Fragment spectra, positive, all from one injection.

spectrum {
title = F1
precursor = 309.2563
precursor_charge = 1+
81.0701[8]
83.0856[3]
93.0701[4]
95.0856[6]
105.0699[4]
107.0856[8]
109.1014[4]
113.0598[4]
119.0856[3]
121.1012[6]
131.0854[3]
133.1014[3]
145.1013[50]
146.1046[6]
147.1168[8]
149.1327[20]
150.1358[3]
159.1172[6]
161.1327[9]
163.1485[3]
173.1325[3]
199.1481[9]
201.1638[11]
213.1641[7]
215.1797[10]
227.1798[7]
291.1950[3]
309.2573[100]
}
Ion formula probably C23H33+. Possibly formed in the source. Confidence 0.84. RT 4.8 min.
Peak formulas, by exact mass: 309.2573: C23H33+ precursor | 227.1798: C17H23+ (C6H10 lost) | 215.1797: C16H23+ (C7H10 lost) | 213.1641: C16H21+ (C7H12 lost) | 201.1638: C15H21+ | 199.1481: C15H19+ | 173.1325: C13H17+ | 163.1485: C12H19+ | 161.1327: C12H17+ | 159.1172: C12H15+ | 149.1327: C11H17+ | 147.1168: C11H15+ | 145.1013: C11H13+ | 133.1014: C10H13+ | 131.0854: C10H11+ | 121.1012: C9H13+ | 119.0856: C9H11+ | 109.1014: C8H13+ | 107.0856: C8H11+ | 105.0699: C8H9+ | 95.0856: C7H11+ | 93.0701: C7H9+ | 83.0856: C6H11+ | 81.0701: C6H9+

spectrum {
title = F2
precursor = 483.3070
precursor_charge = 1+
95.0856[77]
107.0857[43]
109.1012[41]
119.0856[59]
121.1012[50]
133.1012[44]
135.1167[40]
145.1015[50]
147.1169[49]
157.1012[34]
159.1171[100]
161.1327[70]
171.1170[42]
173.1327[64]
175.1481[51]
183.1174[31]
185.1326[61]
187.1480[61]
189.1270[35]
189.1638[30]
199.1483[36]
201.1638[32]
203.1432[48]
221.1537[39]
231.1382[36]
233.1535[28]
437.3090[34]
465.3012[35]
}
Ion formula probably C28H44NaO5+. Another ion of the same compound would help confirm this. Confidence 0.78. RT 4.7 min.
Peak formulas, by exact mass: 465.3012: C28H42NaO4+ (H2O lost) | 233.1535: C15H21O2+ | 231.1382: C15H19O2+ | 221.1537: C14H21O2+ | 203.1432: C14H19O+ | 201.1638: C15H21+ | 199.1483: C15H19+ | 189.1638: C14H21+ | 189.1270: C13H17O+ | 187.1480: C14H19+ | 185.1326: C14H17+ | 183.1174: C14H15+ | 175.1481: C13H19+ | 173.1327: C13H17+ | 171.1170: C13H15+ | 161.1327: C12H17+ | 159.1171: C12H15+ | 157.1012: C12H13+ | 147.1169: C11H15+ | 145.1015: C11H13+ | 135.1167: C10H15+ | 133.1012: C10H13+ | 121.1012: C9H13+ | 119.0856: C9H11+ | 109.1012: C8H13+ | 107.0857: C8H11+ | 95.0856: C7H11+

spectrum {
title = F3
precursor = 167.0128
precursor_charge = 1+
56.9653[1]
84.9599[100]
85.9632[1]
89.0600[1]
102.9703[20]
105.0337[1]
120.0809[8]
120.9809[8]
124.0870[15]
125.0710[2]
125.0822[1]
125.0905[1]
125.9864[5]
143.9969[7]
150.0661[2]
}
Probably not a sample metabolite as such: calcium adduct ion, CaC5H7N2O2+. Confidence 0.86. RT 4.6 min.

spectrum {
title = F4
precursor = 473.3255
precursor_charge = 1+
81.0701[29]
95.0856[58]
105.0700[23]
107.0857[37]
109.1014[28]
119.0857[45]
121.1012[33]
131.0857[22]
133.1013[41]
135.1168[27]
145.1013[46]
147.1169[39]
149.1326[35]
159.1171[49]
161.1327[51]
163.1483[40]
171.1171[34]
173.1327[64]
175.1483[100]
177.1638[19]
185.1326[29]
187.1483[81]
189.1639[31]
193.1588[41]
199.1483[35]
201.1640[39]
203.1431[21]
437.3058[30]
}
Tentatively trihydroxycholestanoic acid, CC(CCCC(C)C1CCC2C3C(O)CC4CC(O)CCC4(C)C3CC(O)C12C)C(=O)O (C27H46O5, [M+Na]+). Class: Steroids and steroid derivatives. Another ion of the same compound would help confirm this. Confidence 0.65. RT 4.7 min.
Peak formulas, by exact mass: 203.1431: C14H19O+ | 201.1640: C15H21+ | 199.1483: C15H19+ | 193.1588: C13H21O+ | 189.1639: C14H21+ | 187.1483: C14H19+ | 185.1326: C14H17+ | 177.1638: C13H21+ | 175.1483: C13H19+ | 173.1327: C13H17+ | 171.1171: C13H15+ | 163.1483: C12H19+ | 161.1327: C12H17+ | 159.1171: C12H15+ | 149.1326: C11H17+ | 147.1169: C11H15+ | 145.1013: C11H13+ | 135.1168: C10H15+ | 133.1013: C10H13+ | 131.0857: C10H11+ | 121.1012: C9H13+ | 119.0857: C9H11+ | 109.1014: C8H13+ | 107.0857: C8H11+ | 105.0700: C8H9+ | 95.0856: C7H11+ | 81.0701: C6H9+

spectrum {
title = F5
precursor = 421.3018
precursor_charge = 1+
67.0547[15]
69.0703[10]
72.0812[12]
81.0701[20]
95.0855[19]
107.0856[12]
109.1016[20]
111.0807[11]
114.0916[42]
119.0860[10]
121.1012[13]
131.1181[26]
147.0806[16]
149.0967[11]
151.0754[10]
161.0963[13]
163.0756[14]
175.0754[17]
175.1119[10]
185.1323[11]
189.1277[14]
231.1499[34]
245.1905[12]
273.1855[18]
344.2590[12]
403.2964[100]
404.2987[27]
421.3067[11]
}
C24H41N2O4+; most likely C24H40N2O4 as [M+H]+. No structure assigned. Confidence 0.81. RT 4.6 min.
Peak formulas, by exact mass: 421.3067: C24H41N2O4+ precursor | 403.2964: C24H39N2O3+ (H2O lost) | 344.2590: C22H34NO2+ (C2H7NO2 lost) | 273.1855: C18H25O2+ | 245.1905: C17H25O+ | 231.1499: C14H19N2O+ | 189.1277: C13H17O+ | 185.1323: C14H17+ | 175.1119: C12H15O+ | 175.0754: C11H11O2+ | 163.0756: C10H11O2+ | 161.0963: C11H13O+ | 151.0754: C9H11O2+ | 149.0967: C10H13O+ | 147.0806: C10H11O+ | 131.1181: C6H15N2O+ | 121.1012: C9H13+ | 119.0860: C9H11+ | 114.0916: C6H12NO+ | 111.0807: C7H11O+ | 109.1016: C8H13+ | 107.0856: C8H11+ | 95.0855: C7H11+ | 81.0701: C6H9+ | 72.0812: C4H10N+ | 69.0703: C5H9+ | 67.0547: C5H7+

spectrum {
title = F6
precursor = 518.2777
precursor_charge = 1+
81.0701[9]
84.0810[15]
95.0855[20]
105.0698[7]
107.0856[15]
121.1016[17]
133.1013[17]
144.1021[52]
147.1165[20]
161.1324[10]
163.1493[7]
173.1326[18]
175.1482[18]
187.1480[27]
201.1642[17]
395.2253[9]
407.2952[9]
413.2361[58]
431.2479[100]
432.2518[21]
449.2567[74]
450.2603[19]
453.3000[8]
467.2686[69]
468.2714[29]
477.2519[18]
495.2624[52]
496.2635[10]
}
By mass alone: 173.1326 C13H17+, 163.1493 C12H19+, 161.1324 C12H17+, 133.1013 C10H13+, 121.1016 C9H13+, 107.0856 C8H11+, 105.0698 C8H9+, 95.0855 C7H11+, 84.0810 C5H10N+, 81.0701 C6H9+. Candidate ion formulas, none certain: C25H44NO8S+ 0.19. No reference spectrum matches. RT 4.6 min.

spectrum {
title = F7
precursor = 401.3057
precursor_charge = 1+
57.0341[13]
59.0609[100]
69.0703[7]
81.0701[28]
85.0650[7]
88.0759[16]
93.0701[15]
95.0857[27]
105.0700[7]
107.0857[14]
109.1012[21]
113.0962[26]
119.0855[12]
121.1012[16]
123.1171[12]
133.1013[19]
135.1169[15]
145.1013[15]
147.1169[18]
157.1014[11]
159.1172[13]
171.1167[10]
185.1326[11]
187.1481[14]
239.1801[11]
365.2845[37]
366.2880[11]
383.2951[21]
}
C26H41O3+; most likely C26H40O3 as [M+H]+. No structure assigned. Confidence 0.76. RT 4.6 min.
Peak formulas, by exact mass: 383.2951: C26H39O2+ (H2O lost) | 365.2845: C26H37O+ (2 H2O lost) | 239.1801: C18H23+ | 187.1481: C14H19+ | 185.1326: C14H17+ | 171.1167: C13H15+ | 159.1172: C12H15+ | 157.1014: C12H13+ | 147.1169: C11H15+ | 145.1013: C11H13+ | 135.1169: C10H15+ | 133.1013: C10H13+ | 123.1171: C9H15+ | 121.1012: C9H13+ | 119.0855: C9H11+ | 113.0962: C7H13O+ | 109.1012: C8H13+ | 107.0857: C8H11+ | 105.0700: C8H9+ | 95.0857: C7H11+ | 93.0701: C7H9+ | 85.0650: C5H9O+ | 81.0701: C6H9+ | 69.0703: C5H9+ | 57.0341: C3H5O+
Ranked candidates for C26H40O3 [M+H]+: Inecalcitol, CC(CC#CC(C)(C)O)C1CCC2C(=CC=C3CC(O)CC(O)C3)CCCC21C (0.46) | not listed (0.54)

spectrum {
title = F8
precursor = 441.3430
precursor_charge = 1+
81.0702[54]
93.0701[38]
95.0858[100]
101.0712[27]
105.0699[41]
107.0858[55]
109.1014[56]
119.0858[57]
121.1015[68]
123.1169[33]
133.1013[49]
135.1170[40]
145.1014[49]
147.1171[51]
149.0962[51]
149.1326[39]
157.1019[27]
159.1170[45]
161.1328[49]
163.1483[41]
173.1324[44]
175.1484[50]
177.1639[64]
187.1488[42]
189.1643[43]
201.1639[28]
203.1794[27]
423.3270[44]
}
By mass alone: 173.1324 C13H17+, 163.1483 C12H19+, 161.1328 C12H17+, 159.1170 C12H15+, 157.1019 C12H13+, 149.1326 C11H17+, 147.1171 C11H15+, 145.1014 C11H13+, 135.1170 C10H15+, 133.1013 C10H13+, 123.1169 C9H15+, 121.1015 C9H13+, 119.0858 C9H11+, 109.1014 C8H13+, 107.0858 C8H11+, 105.0699 C8H9+, 101.0712 C4H9N2O+, 95.0858 C7H11+, 93.0701 C7H9+, 81.0702 C6H9+. Candidate ion formulas, none certain: C23H45N4O4+ 0.21. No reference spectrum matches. RT 4.8 min.

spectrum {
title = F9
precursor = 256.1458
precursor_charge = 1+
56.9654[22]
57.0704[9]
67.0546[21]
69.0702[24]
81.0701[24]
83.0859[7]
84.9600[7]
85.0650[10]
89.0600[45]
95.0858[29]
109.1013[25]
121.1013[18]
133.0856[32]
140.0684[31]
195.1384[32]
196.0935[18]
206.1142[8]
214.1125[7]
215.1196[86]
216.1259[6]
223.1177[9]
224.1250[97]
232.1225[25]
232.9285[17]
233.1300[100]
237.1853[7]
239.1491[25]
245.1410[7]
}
By mass alone: 121.1013 C9H13+, 109.1013 C8H13+, 95.0858 C7H11+, 83.0859 C6H11+, 81.0701 C6H9+, 69.0702 C5H9+, 67.0546 C5H7+, 57.0704 C4H9+. No formula scored well. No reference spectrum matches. RT 4.6 min.

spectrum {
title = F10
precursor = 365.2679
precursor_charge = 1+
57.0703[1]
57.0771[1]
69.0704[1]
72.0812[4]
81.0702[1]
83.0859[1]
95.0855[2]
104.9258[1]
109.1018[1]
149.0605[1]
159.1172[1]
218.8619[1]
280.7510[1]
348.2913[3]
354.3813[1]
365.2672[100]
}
Ion formula probably C22H37O4+. This spectrum alone may not be enough to confirm it. RT 4.6 min.

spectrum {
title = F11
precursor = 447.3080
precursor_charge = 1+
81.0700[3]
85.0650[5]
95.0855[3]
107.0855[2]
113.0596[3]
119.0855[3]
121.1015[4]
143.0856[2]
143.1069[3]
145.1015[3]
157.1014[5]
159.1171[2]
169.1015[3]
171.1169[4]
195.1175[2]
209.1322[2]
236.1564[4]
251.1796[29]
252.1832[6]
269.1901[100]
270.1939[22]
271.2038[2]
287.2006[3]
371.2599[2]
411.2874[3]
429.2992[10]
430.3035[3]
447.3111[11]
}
C27H43O5+; most likely C27H42O5 as [M+H]+. No structure assigned. Class: Steroids and steroid derivatives. Confidence 0.85. RT 4.5 min.
Peak formulas, by exact mass: 447.3111: C27H43O5+ precursor | 429.2992: C27H41O4+ (H2O lost) | 269.1901: C19H25O+ | 157.1014: C12H13+ | 85.0650: C5H9O+

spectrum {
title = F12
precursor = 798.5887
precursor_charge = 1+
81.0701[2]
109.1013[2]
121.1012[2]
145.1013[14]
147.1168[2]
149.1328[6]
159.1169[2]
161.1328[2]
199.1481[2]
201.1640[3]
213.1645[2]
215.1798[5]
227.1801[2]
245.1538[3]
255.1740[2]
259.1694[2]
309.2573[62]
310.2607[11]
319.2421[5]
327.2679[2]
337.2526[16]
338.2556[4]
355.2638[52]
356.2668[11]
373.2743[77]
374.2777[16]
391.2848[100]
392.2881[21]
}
Likely 12-Ketolithocholic acid, CC(CCC(=O)O)C1CCC2C3CCC4CC(O)CCC4(C)C3CC(=O)C12C or a close isomer (C24H38O4, [2M+NH4]+). Class: Steroids and steroid derivatives. Another ion of the same compound would help confirm this. Confidence 0.72. RT 4.7 min.
Peak formulas, by exact mass: 391.2848: C24H39O4+ | 373.2743: C24H37O3+ | 355.2638: C24H35O2+ | 337.2526: C24H33O+ | 319.2421: C24H31+ | 309.2573: C23H33+ | 215.1798: C16H23+ | 149.1328: C11H17+ | 145.1013: C11H13+

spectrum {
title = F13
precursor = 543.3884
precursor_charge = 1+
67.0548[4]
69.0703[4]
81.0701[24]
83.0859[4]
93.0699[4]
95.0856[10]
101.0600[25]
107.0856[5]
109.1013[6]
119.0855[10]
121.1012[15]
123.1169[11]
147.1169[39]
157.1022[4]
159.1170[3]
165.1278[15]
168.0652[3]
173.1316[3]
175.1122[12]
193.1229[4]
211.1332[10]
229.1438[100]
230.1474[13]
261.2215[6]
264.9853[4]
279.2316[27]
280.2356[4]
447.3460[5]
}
C30H55O8+; most likely C30H54O8 as [M+H]+. No structure assigned. Confidence 0.76. RT 4.8 min.
Peak formulas, by exact mass: 447.3460: C28H47O4+ (C2H8O4 lost) | 279.2316: C18H31O2+ | 261.2215: C18H29O+ | 229.1438: C12H21O4+ | 211.1332: C12H19O3+ | 175.1122: C12H15O+ | 165.1278: C11H17O+ | 147.1169: C11H15+ | 123.1169: C9H15+ | 121.1012: C9H13+ | 119.0855: C9H11+ | 109.1013: C8H13+ | 107.0856: C8H11+ | 101.0600: C5H9O2+ | 95.0856: C7H11+ | 81.0701: C6H9+ | 69.0703: C5H9+

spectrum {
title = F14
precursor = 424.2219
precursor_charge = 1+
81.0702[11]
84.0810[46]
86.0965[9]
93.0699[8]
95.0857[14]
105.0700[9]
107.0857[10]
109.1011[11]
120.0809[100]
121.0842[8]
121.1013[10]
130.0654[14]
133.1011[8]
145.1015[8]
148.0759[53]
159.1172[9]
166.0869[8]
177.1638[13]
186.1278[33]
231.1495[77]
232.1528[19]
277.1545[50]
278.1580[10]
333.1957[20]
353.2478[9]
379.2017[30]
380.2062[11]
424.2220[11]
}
Losses from the precursor: CH3NO to 379.2017. By mass alone: 159.1172 C12H15+, 145.1015 C11H13+, 133.1011 C10H13+, 130.0654 C9H8N+, 121.1013 C9H13+, 109.1011 C8H13+, 107.0857 C8H11+, 105.0700 C8H9+, 95.0857 C7H11+, 93.0699 C7H9+, 86.0965 C5H12N+, 84.0810 C5H10N+, 81.0702 C6H9+. Candidate ion formulas, none certain: C24H30N3O4+ 0.33. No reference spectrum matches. RT 4.6 min.

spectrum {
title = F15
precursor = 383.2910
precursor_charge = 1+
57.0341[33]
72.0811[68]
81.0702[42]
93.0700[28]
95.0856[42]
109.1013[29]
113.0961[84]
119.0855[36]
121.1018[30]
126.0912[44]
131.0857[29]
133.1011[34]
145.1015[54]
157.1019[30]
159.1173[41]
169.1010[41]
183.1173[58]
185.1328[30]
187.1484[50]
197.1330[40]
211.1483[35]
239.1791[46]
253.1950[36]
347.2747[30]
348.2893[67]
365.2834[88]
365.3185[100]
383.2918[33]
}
Ion formula probably C26H39O2+. Another ion of the same compound would help confirm this. Confidence 0.60. RT 4.6 min.
Peak formulas, by exact mass: 383.2918: C26H39O2+ precursor | 365.2834: C26H37O+ (H2O lost) | 347.2747: C26H35+ (2 H2O lost) | 253.1950: C19H25+ | 239.1791: C18H23+ | 211.1483: C16H19+ | 197.1330: C15H17+ | 187.1484: C14H19+ | 185.1328: C14H17+ | 183.1173: C14H15+ | 169.1010: C13H13+ | 159.1173: C12H15+ | 157.1019: C12H13+ | 145.1015: C11H13+ | 133.1011: C10H13+ | 131.0857: C10H11+ | 121.1018: C9H13+ | 119.0855: C9H11+ | 113.0961: C7H13O+ | 109.1013: C8H13+ | 95.0856: C7H11+ | 93.0700: C7H9+ | 81.0702: C6H9+ | 57.0341: C3H5O+

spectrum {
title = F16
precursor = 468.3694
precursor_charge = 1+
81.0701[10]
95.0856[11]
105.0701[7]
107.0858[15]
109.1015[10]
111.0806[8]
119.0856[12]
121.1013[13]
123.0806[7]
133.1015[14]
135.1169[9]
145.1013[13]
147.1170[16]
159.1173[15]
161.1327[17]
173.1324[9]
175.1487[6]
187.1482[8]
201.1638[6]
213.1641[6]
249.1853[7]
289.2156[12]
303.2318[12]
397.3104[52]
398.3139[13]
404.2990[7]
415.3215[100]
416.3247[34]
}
Likely trihydroxycholestanoic acid, CC(CCCC(C)C1CCC2C3C(O)CC4CC(O)CCC4(C)C3CC(O)C12C)C(=O)O (C27H46O5, [M+NH4]+). Class: Steroids and steroid derivatives. Confidence 0.75. RT 4.6 min.
Peak formulas, by exact mass: 415.3215: C27H43O3+ (2 H2O + NH3 lost) | 397.3104: C27H41O2+ (H9NO3 lost) | 249.1853: C16H25O2+ | 213.1641: C16H21+ | 201.1638: C15H21+ | 187.1482: C14H19+ | 175.1487: C13H19+ | 173.1324: C13H17+ | 161.1327: C12H17+ | 159.1173: C12H15+ | 147.1170: C11H15+ | 145.1013: C11H13+ | 135.1169: C10H15+ | 133.1015: C10H13+ | 123.0806: C8H11O+ | 121.1013: C9H13+ | 119.0856: C9H11+ | 111.0806: C7H11O+ | 109.1015: C8H13+ | 107.0858: C8H11+ | 105.0701: C8H9+ | 95.0856: C7H11+ | 81.0701: C6H9+
Ranked candidates for C27H46O5 [M+NH4]+: trihydroxycholestanoic acid, CC(CCCC(C)C1CCC2C3C(O)CC4CC(O)CCC4(C)C3CC(O)C12C)C(=O)O (0.75) | CC(CCCC(C)C1CC(O)C2C3C(O)CC4CC(O)CCC4(C)C3CCC12C)C(=O)O (0.03) | not listed (0.22)

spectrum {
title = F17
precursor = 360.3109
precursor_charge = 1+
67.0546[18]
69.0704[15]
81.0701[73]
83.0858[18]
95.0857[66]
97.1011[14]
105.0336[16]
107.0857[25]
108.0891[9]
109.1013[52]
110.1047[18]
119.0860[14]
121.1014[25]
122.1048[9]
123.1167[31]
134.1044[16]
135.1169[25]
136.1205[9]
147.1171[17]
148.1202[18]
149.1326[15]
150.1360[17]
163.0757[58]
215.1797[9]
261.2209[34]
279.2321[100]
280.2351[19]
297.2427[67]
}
C20H42NO4+; most likely C20H38O4 as [M+NH4]+. No structure assigned. Confidence 0.84. RT 4.7 min.
Peak formulas, by exact mass: 297.2427: C18H33O3+ (C2H9NO lost) | 279.2321: C18H31O2+ (C2H11NO2 lost) | 261.2209: C18H29O+ (C2H13NO3 lost) | 149.1326: C11H17+ | 147.1171: C11H15+ | 135.1169: C10H15+ | 123.1167: C9H15+ | 121.1014: C9H13+ | 119.0860: C9H11+ | 109.1013: C8H13+ | 107.0857: C8H11+ | 105.0336: C7H5O+ | 97.1011: C7H13+ | 95.0857: C7H11+ | 83.0858: C6H11+ | 81.0701: C6H9+ | 69.0704: C5H9+ | 67.0546: C5H7+

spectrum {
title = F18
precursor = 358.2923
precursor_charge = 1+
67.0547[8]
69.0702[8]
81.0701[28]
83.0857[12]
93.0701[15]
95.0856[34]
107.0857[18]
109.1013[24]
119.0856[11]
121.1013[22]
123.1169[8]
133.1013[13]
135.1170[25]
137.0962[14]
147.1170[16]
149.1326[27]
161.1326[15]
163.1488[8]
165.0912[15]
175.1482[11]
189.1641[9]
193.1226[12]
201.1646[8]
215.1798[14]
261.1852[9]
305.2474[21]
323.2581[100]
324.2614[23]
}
C20H40NO4+; most likely C20H36O4 as [M+NH4]+. No structure assigned. A better scan would help confirm this. Confidence 0.78. RT 4.8 min.
Peak formulas, by exact mass: 323.2581: C20H35O3+ (H2O + NH3 lost) | 305.2474: C20H33O2+ (2 H2O + NH3 lost) | 193.1226: C12H17O2+ | 189.1641: C14H21+ | 175.1482: C13H19+ | 165.0912: C10H13O2+ | 163.1488: C12H19+ | 161.1326: C12H17+ | 149.1326: C11H17+ | 147.1170: C11H15+ | 137.0962: C9H13O+ | 135.1170: C10H15+ | 133.1013: C10H13+ | 123.1169: C9H15+ | 121.1013: C9H13+ | 119.0856: C9H11+ | 109.1013: C8H13+ | 107.0857: C8H11+ | 95.0856: C7H11+ | 93.0701: C7H9+ | 83.0857: C6H11+ | 81.0701: C6H9+ | 69.0702: C5H9+ | 67.0547: C5H7+

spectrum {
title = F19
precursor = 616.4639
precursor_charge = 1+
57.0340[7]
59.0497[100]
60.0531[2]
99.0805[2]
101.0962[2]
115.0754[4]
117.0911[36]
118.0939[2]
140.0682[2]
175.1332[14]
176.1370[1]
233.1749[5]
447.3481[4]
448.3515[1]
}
Likely PPG (10), CC(O)COC(C)COC(C)COC(C)COC(C)COC(C)COC(C)COC(C)COC(C)COC(C)CO (C30H62O11, [M+NH4]+). Class: Organooxygen compounds. Confidence 0.81. RT 4.6 min.
Peak formulas, by exact mass: 233.1749: C12H25O4+ | 175.1332: C9H19O3+ | 117.0911: C6H13O2+ | 115.0754: C6H11O2+ | 59.0497: C3H7O+ | 57.0340: C3H5O+
Ranked candidates for C30H62O11 [M+NH4]+: PPG (10), CC(O)COC(C)COC(C)COC(C)COC(C)COC(C)COC(C)COC(C)COC(C)COC(C)CO (0.81) | CC(O)COC(C)COC(C)COC(C)COC(C)COCC(C)OCC(C)OCC(C)OCC(C)OCC(C)O (0.06) | not listed (0.13)

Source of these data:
Source: Mus musculus
Instrument: QExactive
Study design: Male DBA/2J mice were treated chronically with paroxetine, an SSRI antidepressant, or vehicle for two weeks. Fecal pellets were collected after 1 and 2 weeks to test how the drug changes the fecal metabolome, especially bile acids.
Strain: DBA/2J
Material: feces
Time: 1 week
Study: Mouse Paroxetine administration
Accession: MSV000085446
